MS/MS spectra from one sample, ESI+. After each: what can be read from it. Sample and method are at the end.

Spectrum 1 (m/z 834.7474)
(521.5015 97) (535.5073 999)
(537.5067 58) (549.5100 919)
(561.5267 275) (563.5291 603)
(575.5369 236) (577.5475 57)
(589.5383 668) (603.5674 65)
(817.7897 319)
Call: Composition C52H100NO6+; not identified further. This scan alone may not settle the call. Retention 4003 s.

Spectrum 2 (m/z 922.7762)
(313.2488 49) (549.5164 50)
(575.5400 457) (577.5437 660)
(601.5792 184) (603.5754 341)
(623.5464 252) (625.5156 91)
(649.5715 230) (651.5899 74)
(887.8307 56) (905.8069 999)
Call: Best ion formula, uncertain: C59H104NO6+. Retention 3993 s.

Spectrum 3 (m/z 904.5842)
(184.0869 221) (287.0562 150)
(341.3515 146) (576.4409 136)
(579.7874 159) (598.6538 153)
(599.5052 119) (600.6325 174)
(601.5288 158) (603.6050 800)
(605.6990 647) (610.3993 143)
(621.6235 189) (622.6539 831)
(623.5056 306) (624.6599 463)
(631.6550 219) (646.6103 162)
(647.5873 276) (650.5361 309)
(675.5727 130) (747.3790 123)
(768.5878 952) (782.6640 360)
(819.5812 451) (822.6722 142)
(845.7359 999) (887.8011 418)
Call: Best ion formula, uncertain: C47H87NO13P+. Retention 3981 s.

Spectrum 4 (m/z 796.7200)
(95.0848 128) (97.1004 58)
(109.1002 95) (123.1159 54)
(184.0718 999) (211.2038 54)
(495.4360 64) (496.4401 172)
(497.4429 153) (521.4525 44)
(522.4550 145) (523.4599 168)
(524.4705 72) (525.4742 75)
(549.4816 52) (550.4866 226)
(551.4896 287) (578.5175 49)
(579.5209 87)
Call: Fragments with one fitting formula: 123.1159 C9H15+, 109.1002 C8H13+, 97.1004 C7H13+, 95.0848 C7H11+. Retention 3964 s.

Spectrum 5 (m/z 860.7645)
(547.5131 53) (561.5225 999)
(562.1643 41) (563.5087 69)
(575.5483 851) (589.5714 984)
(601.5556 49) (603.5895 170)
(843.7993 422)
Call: Composition C54H102NO6+; not identified further. This scan alone may not settle the call. Retention 4007 s.

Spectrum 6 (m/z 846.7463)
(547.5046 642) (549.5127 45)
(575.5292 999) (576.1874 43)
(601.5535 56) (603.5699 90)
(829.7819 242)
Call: Composition C53H100NO6+; not identified further. This scan alone may not settle the call. Retention 3961 s.

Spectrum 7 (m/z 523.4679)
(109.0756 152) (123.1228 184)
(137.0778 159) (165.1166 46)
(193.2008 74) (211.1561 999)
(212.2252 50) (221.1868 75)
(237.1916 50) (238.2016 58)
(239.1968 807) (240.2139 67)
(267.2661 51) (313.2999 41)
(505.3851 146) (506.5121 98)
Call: Composition C33H63O4+; not identified further. This scan alone may not settle the call. Retention 3988 s.

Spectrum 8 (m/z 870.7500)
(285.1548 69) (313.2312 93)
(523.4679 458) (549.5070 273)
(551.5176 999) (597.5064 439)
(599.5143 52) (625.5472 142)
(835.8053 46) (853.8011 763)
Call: Composition C55H100NO6+; not identified further. This scan alone may not settle the call. Retention 3987 s.

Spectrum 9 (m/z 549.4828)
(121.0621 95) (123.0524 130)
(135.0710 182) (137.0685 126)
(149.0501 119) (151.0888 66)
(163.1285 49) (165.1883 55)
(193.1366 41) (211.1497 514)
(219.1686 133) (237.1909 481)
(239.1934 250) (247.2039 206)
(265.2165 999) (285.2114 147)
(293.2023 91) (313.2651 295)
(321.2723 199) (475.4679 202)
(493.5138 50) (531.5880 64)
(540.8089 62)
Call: Composition C35H65O4+; not identified further. This scan alone may not settle the call. Retention 3963 s.

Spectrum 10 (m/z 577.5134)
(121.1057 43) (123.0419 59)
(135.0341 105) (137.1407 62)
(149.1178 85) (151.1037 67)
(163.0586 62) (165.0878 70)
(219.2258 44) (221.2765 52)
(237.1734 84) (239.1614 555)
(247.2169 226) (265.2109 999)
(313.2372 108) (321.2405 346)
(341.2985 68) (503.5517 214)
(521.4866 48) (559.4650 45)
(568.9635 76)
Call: Composition C37H69O4+; not identified further. This scan alone may not settle the call. Retention 3995 s.

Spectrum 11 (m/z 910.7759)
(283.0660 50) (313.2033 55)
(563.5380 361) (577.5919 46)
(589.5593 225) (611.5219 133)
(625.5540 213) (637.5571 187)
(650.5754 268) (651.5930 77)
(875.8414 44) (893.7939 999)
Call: Best ion formula, uncertain: C58H104NO6+. Retention 3999 s.

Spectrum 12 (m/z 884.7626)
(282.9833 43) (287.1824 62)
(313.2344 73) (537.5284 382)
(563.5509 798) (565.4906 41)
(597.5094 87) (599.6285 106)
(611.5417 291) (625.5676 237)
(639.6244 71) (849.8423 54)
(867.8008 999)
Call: Best ion formula, uncertain: C56H102NO6+. Retention 4009 s.

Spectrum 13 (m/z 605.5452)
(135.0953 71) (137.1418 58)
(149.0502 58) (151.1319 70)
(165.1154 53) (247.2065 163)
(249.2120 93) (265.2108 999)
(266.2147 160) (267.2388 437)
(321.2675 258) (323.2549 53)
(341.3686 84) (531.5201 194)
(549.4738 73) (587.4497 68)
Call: Composition C39H73O4+; not identified further. This scan alone may not settle the call. Retention 4006 s.

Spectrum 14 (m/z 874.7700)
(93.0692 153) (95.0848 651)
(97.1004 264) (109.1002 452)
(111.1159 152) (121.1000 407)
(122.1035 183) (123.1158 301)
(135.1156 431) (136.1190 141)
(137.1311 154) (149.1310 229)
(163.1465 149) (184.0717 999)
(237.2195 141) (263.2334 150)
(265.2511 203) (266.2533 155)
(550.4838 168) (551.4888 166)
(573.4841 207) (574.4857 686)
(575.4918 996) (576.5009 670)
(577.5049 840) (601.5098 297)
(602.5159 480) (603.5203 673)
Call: Fragments with one fitting formula: 163.1465 C12H19+, 149.1310 C11H17+, 137.1311 C10H17+, 135.1156 C10H15+, 123.1158 C9H15+, 121.1000 C9H13+, 111.1159 C8H15+, 109.1002 C8H13+, 97.1004 C7H13+, 95.0848 C7H11+, 93.0692 C7H9+. Retention 3989 s.

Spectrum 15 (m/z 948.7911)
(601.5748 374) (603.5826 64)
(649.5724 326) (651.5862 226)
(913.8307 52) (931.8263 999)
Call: Composition C61H106NO6+; not identified further. This scan alone may not settle the call. Some main peaks are unassigned, so the spectrum may be mixed. Retention 3968 s.

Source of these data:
Sample origin: Homo sapiens
Mass spectrometer: LTQ Orbitrap Velos
Preparation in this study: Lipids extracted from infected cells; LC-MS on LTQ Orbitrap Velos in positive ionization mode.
This injection: material: cells; time: 24 h post-infection; dose: MOI 5; strain: 2B4; method: lipidomics, positive ionization, LTQ Orbitrap Velos; treatment: icSARS-CoV infection
Project: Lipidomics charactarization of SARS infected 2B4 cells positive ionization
